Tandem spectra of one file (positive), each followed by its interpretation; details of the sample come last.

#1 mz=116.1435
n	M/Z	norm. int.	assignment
1	70.065	262
2	74.096	439	C4H12N+
3	116.143	1000	C7H18N+ (precursor)
Result: Ion C7H18N+, likely [M+H]+ of C7H17N; structure open. Eluted at 181 s.

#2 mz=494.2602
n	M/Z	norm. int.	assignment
1	70.065	344	C4H8N+
2	74.060	460	C3H8NO+
3	84.081	1000	C5H10N+
4	86.060	255	C4H8NO+
5	86.096	723	C5H12N+
6	113.071	283	C5H9N2O+
7	129.102	490	C6H13N2O+
8	131.081	664	C5H11N2O2+
9	132.102	466	C6H14NO2+
10	146.060	219	C9H8NO+
11	159.076	892	C6H11N2O3+
12	188.070	318	C11H10NO2+
13	290.171	419	C12H24N3O5+
14	494.257	349	C23H36N5O7+ (precursor)
Result: Ion C23H36N5O7+, likely [M+H]+ of C23H35N5O7; structure open. A better scan would help confirm this. Eluted at 185 s.
Chance of each structure for C23H35N5O7 [M+H]+: CC(NC(=O)C(CCC(=O)O)NC(=O)C(N)CCCCN)C(=O)NC(Cc1ccccc1)C(=O)O (in silico) (0.17) | something else (0.83)

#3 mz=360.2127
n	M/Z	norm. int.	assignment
1	55.054	61	C4H7+
2	72.081	789	C4H10N+
3	84.044	57	C4H6NO+
4	84.081	1000	C5H10N+
5	85.084	133
6	86.096	970	C5H12N+
7	129.102	691	C6H13N2O+
8	130.106	116
9	148.060	138	C5H10NO4+
10	183.149	58	C10H19N2O+
11	185.165	460	C10H21N2O+
12	213.159	357	C11H21N2O2+
13	228.170	65	C11H22N3O2+
14	261.144	68	C11H21N2O5+
Result: [M+H]+ of C16H29N3O6; a weak lead is Leu-Val-Glu, CC(C)CC(N)C(=O)NC(C(=O)NC(CCC(=O)O)C(=O)O)C(C)C or something close to it. Class: Polypeptides. Eluted at 186 s.
Chance of each structure for C16H29N3O6 [M+H]+: Val-Ile-Glu, CCC(C)C(NC(=O)C(N)C(C)C)C(=O)NC(CCC(=O)O)C(=O)O (0.06) | Leu-Val-Glu, CC(C)CC(N)C(=O)NC(C(=O)NC(CCC(=O)O)C(=O)O)C(C)C (0.04) | Ile-Val-Glu, CCC(C)C(N)C(=O)NC(C(=O)NC(CCC(=O)O)C(=O)O)C(C)C (0.04) | something else (0.86)

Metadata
Organism or sample type: Mus musculus
Acquired on: Q Exactive
Study: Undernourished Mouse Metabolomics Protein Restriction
